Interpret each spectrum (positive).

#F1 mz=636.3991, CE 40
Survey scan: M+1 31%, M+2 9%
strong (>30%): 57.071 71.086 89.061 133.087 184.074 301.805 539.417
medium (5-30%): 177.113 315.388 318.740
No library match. No formula scored well. Fragments with one fitting formula: 133.087 C6H13O3+, 89.061 C4H9O2+, 71.086 C5H11+. Possible markers: 133.087 (polyethylene glycol unit), 89.061 (polyethylene glycol unit). It comes off at 71 s.

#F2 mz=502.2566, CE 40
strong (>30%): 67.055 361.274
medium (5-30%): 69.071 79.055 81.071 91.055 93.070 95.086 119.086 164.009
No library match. No formula scored well. Fragments with one fitting formula: 119.086 C9H11+, 95.086 C7H11+, 93.070 C7H9+, 91.055 C7H7+, 81.071 C6H9+, 79.055 C6H7+, 69.071 C5H9+, 67.055 C5H7+. Possible markers: 91.055 (benzyl or tropylium). The spectrum may be mixed. It comes off at 71 s.

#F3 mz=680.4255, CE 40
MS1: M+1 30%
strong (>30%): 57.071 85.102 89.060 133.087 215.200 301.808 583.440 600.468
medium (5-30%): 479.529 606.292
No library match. No formula scored well. Fragments with one fitting formula: 133.087 C6H13O3+, 89.060 C4H9O2+, 85.102 C6H13+. Possible markers: 133.087 (polyethylene glycol unit), 89.060 (polyethylene glycol unit). It comes off at 73 s.

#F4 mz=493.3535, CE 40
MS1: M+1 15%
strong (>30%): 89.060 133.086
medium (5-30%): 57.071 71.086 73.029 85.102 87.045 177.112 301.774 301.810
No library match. No formula scored well. Fragments with one fitting formula: 89.060 C4H9O2+, 87.045 C4H7O2+, 85.102 C6H13+, 73.029 C3H5O2+, 71.086 C5H11+, 57.071 C4H9+. Possible markers: 89.060 (polyethylene glycol unit). It comes off at 74 s.

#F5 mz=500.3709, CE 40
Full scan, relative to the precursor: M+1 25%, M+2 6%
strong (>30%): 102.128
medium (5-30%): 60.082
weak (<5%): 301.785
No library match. Candidate ion formulas, none certain: C24H55NO7P+ 0.21. Fragments with one fitting formula: 102.128 C6H16N+, 60.082 C3H10N+. It comes off at 75 s.

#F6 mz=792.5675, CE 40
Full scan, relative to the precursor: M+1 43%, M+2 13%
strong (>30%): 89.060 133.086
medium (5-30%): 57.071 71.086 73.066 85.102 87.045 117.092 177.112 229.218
Likely CCCCCCCCCCOCCOCCOCCOCCOCCOCCOCCOCCOCCOCCOCCOCCOCCOCCO or a close isomer (C38H78O15, [M+NH4]+). Class: Organooxygen compounds. It comes off at 75 s.
Annotated peaks: 229.218 = C14H29O2+ | 133.086 = C6H13O3+ | 117.092 = C6H13O2+ | 89.060 = C4H9O2+ | 87.045 = C4H7O2+ | 85.102 = C6H13+ | 73.066 = C4H9O+ | 71.086 = C5H11+ | 57.071 = C4H9+
Candidates for C38H78O15 [M+NH4]+, with the chance of each: 0.70 CCCCCCCCCCOCCOCCOCCOCCOCCOCCOCCOCCOCCOCCOCCOCCOCCOCCO | 0.30 other

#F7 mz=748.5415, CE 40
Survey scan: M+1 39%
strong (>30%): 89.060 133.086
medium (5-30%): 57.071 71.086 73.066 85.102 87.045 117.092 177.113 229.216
[M+NH4]+ of C36H74O14; a weak lead is CCCCCCCCCCOCCOCCOCCOCCOCCOCCOCCOCCOCCOCCOCCOCCOCCO or something close to it. It comes off at 75 s.
Annotated peaks: 177.113 = C8H17O4+ | 133.086 = C6H13O3+ | 117.092 = C6H13O2+ | 89.060 = C4H9O2+ | 87.045 = C4H7O2+ | 85.102 = C6H13+ | 73.066 = C4H9O+ | 71.086 = C5H11+ | 57.071 = C4H9+
Candidates for C36H74O14 [M+NH4]+, with the chance of each: 0.60 CCCCCCCCCCOCCOCCOCCOCCOCCOCCOCCOCCOCCOCCOCCOCCOCCO | 0.40 other

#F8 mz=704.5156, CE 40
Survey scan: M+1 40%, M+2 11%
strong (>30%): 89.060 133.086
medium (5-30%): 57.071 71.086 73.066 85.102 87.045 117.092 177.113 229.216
[M+NH4]+ of C34H70O13; a weak lead is CCCCCCCCCCOCCOCCOCCOCCOCCOCCOCCOCCOCCOCCOCCOCCO or something close to it. It comes off at 76 s.
Annotated peaks: 177.113 = C8H17O4+ | 133.086 = C6H13O3+ | 117.092 = C6H13O2+ | 89.060 = C4H9O2+ | 87.045 = C4H7O2+ | 85.102 = C6H13+ | 73.066 = C4H9O+ | 71.086 = C5H11+ | 57.071 = C4H9+
Candidates for C34H70O13 [M+NH4]+, with the chance of each: 0.57 CCCCCCCCCCOCCOCCOCCOCCOCCOCCOCCOCCOCCOCCOCCOCCO | 0.43 other

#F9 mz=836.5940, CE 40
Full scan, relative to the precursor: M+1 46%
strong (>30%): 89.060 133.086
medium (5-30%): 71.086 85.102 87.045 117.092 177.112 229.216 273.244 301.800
[M+NH4]+ of C40H82O16; a weak lead is CCCCCCCCCCOCCOCCOCCOCCOCCOCCOCCOCCOCCOCCOCCOCCOCCOCCOCCO or something close to it. Class: Organooxygen compounds. It comes off at 76 s.
Annotated peaks: 273.244 = C16H33O3+ | 177.112 = C8H17O4+ | 133.086 = C6H13O3+ | 117.092 = C6H13O2+ | 89.060 = C4H9O2+ | 87.045 = C4H7O2+ | 85.102 = C6H13+ | 71.086 = C5H11+
Candidates for C40H82O16 [M+NH4]+, with the chance of each: 0.43 CCCCCCCCCCOCCOCCOCCOCCOCCOCCOCCOCCOCCOCCOCCOCCOCCOCCOCCO | 0.57 other

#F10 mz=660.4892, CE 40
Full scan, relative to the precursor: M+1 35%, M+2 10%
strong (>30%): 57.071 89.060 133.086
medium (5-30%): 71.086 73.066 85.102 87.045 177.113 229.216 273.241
[M+NH4]+ of C32H66O12; a weak lead is CCCCCCCCCCOCCOCCOCCOCCOCCOCCOCCOCCOCCOCCOCCO or something close to it. It comes off at 76 s.
Annotated peaks: 177.113 = C8H17O4+ | 133.086 = C6H13O3+ | 89.060 = C4H9O2+ | 87.045 = C4H7O2+ | 85.102 = C6H13+ | 73.066 = C4H9O+ | 71.086 = C5H11+ | 57.071 = C4H9+
Candidates for C32H66O12 [M+NH4]+, with the chance of each: 0.60 CCCCCCCCCCOCCOCCOCCOCCOCCOCCOCCOCCOCCOCCOCCO | 0.40 other

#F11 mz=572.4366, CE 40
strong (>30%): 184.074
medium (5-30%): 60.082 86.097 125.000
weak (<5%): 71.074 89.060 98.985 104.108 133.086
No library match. No formula scored well. Fragments with one fitting formula: 86.097 C5H12N+, 60.082 C3H10N+. The spectrum may be mixed. It comes off at 76 s.

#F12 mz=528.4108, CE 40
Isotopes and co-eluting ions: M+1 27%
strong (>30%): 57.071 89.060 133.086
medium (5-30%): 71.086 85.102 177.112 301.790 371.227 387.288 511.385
[M+NH4]+ of C26H54O9; a weak lead is CCCCCCCCCCOCCOCCOCCOCCOCCOCCOCCOCCO or something close to it. It comes off at 76 s.
Annotated peaks: 133.086 = C6H13O3+ | 89.060 = C4H9O2+ | 85.102 = C6H13+ | 71.086 = C5H11+ | 57.071 = C4H9+
Candidates for C26H54O9 [M+NH4]+, with the chance of each: 0.70 CCCCCCCCCCOCCOCCOCCOCCOCCOCCOCCOCCO | 0.30 other

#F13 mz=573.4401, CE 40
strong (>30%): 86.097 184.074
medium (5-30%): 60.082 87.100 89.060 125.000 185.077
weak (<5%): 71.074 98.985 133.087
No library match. No formula scored well. Fragments with one fitting formula: 89.060 C4H9O2+, 86.097 C5H12N+. The spectrum may be mixed. It comes off at 77 s.

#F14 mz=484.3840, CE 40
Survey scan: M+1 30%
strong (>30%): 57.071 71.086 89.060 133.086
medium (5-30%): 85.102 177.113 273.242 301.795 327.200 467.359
[M+NH4]+ of C24H50O8; a weak lead is CCCCCCCCCCOCCOCCOCCOCCOCCOCCOCCO or something close to it. It comes off at 77 s.
Annotated peaks: 467.359 = C24H51O8+ (NH3 lost) | 177.113 = C8H17O4+ | 133.086 = C6H13O3+ | 89.060 = C4H9O2+ | 85.102 = C6H13+ | 71.086 = C5H11+ | 57.071 = C4H9+
Candidates for C24H50O8 [M+NH4]+, with the chance of each: 0.66 CCCCCCCCCCOCCOCCOCCOCCOCCOCCOCCO | 0.34 other

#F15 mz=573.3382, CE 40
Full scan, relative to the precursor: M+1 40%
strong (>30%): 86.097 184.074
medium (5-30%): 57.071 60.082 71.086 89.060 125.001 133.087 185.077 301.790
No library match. No formula scored well. Fragments with one fitting formula: 133.087 C6H13O3+, 89.060 C4H9O2+, 86.097 C5H12N+, 71.086 C5H11+, 60.082 C3H10N+. It comes off at 80 s.

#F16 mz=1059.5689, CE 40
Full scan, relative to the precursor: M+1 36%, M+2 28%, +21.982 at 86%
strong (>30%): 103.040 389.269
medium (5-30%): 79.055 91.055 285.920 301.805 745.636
Tentative composition C52H89N2O16P2+. This ion alone may not settle the call. It comes off at 80 s.

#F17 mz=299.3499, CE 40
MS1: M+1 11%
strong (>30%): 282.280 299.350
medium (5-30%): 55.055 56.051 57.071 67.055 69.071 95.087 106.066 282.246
Ion formula C20H44N+; adduct and structure open. The selected precursor is its M+1 isotope peak. It comes off at 81 s.

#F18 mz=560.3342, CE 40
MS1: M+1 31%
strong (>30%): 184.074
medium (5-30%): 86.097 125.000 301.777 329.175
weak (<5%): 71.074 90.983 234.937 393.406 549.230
Ion formula C28H51NO8P+; adduct and structure open. Class: Glycerophospholipids. It comes off at 82 s.
Annotated peaks: 329.175 = C13H30O7P+ | 184.074 = C5H15NO4P+ | 125.000 = C2H6O4P+ | 86.097 = C5H12N+

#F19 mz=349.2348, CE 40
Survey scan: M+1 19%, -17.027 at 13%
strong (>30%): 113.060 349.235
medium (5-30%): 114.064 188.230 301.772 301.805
Ion formula C19H34NaO4+; adduct and structure open. This ion alone may not settle the call. It comes off at 84 s.

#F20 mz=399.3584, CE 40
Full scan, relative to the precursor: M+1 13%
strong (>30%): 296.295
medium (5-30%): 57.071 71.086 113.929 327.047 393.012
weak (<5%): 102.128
Ion formula C23H47N2O3+; adduct and structure open. It comes off at 86 s.

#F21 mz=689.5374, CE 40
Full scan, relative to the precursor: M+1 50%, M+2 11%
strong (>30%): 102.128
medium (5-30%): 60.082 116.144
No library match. Candidate ion formulas, none certain: C41H74N2O4P+ 0.24. Fragments with one fitting formula: 116.144 C7H18N+, 102.128 C6H16N+, 60.082 C3H10N+. It comes off at 89 s.

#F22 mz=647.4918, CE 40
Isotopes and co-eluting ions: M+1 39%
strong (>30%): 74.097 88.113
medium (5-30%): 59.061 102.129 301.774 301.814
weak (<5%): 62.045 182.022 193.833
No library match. No formula scored well. Fragments with one fitting formula: 102.129 C6H16N+, 88.113 C5H14N+, 74.097 C4H12N+. It comes off at 89 s.

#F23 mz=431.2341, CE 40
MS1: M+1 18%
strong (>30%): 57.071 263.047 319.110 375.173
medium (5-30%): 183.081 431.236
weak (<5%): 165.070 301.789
Ion C25H36O4P+, likely [M+H]+ of C25H35O4P; structure open. It comes off at 90 s.

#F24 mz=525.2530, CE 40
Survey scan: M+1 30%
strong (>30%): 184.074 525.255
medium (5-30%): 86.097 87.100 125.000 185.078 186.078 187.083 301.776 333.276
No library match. Candidate ion formulas, none certain: C22H38N4NaO9+ 0.19. Fragments with one fitting formula: 86.097 C5H12N+. It comes off at 90 s.

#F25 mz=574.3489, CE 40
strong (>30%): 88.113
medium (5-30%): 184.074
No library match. Candidate ion formulas, none certain: C31H48N3O7+ 0.70; C29H53NO8P+ 0.23. The first would be C31H47N3O7 as [M+H]+. Fragments with one fitting formula: 88.113 C5H14N+. The spectrum may be mixed. It comes off at 91 s.

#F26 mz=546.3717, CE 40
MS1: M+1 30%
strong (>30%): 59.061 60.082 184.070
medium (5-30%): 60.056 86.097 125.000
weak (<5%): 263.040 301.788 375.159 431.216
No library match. No formula scored well. Fragments with one fitting formula: 86.097 C5H12N+, 60.082 C3H10N+, 59.061 C2H7N2+. It comes off at 91 s.

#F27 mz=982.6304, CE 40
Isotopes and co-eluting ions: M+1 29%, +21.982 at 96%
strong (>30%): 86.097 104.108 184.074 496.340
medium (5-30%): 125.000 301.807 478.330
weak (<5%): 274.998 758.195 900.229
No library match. No formula scored well. Fragments with one fitting formula: 104.108 C5H14NO+, 86.097 C5H12N+. Possible markers: 104.108 (choline). It comes off at 91 s.

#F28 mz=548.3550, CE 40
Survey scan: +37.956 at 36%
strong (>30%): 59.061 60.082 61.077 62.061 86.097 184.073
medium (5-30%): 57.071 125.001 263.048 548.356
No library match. No formula scored well. Fragments with one fitting formula: 86.097 C5H12N+, 62.061 C2H8NO+, 61.077 C2H9N2+, 60.082 C3H10N+. It comes off at 91 s.

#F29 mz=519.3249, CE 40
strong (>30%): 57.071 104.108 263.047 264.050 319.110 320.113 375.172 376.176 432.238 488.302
Ion formula C24H50NNaO7P+; adduct and structure open. The selected precursor is its M+1 isotope peak. The spectrum may be mixed. It comes off at 91 s.

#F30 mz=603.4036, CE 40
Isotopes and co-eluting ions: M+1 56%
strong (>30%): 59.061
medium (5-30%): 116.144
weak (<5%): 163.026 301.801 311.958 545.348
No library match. No formula scored well. Fragments with one fitting formula: 116.144 C7H18N+, 59.061 C2H7N2+. It comes off at 93 s.

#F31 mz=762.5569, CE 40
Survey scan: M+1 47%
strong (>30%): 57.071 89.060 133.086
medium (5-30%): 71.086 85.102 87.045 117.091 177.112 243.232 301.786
Ion C37H80NO14+, likely [M+NH4]+ of C37H76O14; structure open. It comes off at 94 s.
Annotated peaks: 177.112 = C8H17O4+ | 133.086 = C6H13O3+ | 117.091 = C6H13O2+ | 89.060 = C4H9O2+ | 87.045 = C4H7O2+ | 85.102 = C6H13+ | 71.086 = C5H11+ | 57.071 = C4H9+
Candidates for C37H76O14 [M+NH4]+, with the chance of each: 0.46 CCCCCCCCCCCOCCOCCOCCOCCOCCOCCOCCOCCOCCOCCOCCOCCOCCO | 0.54 other

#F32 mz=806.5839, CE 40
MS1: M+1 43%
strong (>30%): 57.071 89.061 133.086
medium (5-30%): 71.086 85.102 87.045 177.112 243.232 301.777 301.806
[M+NH4]+ of C39H80O15; a weak lead is CCCCCCCCCCCOCCOCCOCCOCCOCCOCCOCCOCCOCCOCCOCCOCCOCCOCCO or something close to it. It comes off at 94 s.
Annotated peaks: 133.086 = C6H13O3+ | 89.061 = C4H9O2+ | 87.045 = C4H7O2+ | 85.102 = C6H13+ | 71.086 = C5H11+ | 57.071 = C4H9+
Candidates for C39H80O15 [M+NH4]+, with the chance of each: 0.38 CCCCCCCCCCCOCCOCCOCCOCCOCCOCCOCCOCCOCCOCCOCCOCCOCCOCCO | 0.62 other

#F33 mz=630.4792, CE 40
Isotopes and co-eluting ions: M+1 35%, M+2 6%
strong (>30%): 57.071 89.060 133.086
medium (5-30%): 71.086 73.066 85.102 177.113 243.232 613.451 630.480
[M+NH4]+ of C31H64O11; a weak lead is CCCCCCCCCCCOCCOCCOCCOCCOCCOCCOCCOCCOCCOCCO or something close to it. It comes off at 94 s.
Annotated peaks: 630.480 = C31H68NO11+ (precursor) | 243.232 = C15H31O2+ | 177.113 = C8H17O4+ | 133.086 = C6H13O3+ | 89.060 = C4H9O2+ | 85.102 = C6H13+ | 73.066 = C4H9O+ | 71.086 = C5H11+ | 57.071 = C4H9+
Candidates for C31H64O11 [M+NH4]+, with the chance of each: 0.60 CCCCCCCCCCCOCCOCCOCCOCCOCCOCCOCCOCCOCCOCCO | 0.40 other

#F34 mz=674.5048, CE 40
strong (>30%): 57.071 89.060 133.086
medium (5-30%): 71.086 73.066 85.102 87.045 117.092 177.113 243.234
[M+NH4]+ of C33H68O12; a weak lead is CCCCCCCCCCCOCCOCCOCCOCCOCCOCCOCCOCCOCCOCCOCCO or something close to it. It comes off at 94 s.
Annotated peaks: 243.234 = C15H31O2+ | 177.113 = C8H17O4+ | 133.086 = C6H13O3+ | 117.092 = C6H13O2+ | 89.060 = C4H9O2+ | 87.045 = C4H7O2+ | 85.102 = C6H13+ | 73.066 = C4H9O+ | 71.086 = C5H11+ | 57.071 = C4H9+
Candidates for C33H68O12 [M+NH4]+, with the chance of each: 0.65 CCCCCCCCCCCOCCOCCOCCOCCOCCOCCOCCOCCOCCOCCOCCO | 0.35 other

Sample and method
Organism: Homo sapiens
MS platform: Thermo Q Exactive HF hybrid Orbitrap
Treatment: mock infection (DMEM only)
Strain: A549
Time: 4 days
Material: A549 cells
Project: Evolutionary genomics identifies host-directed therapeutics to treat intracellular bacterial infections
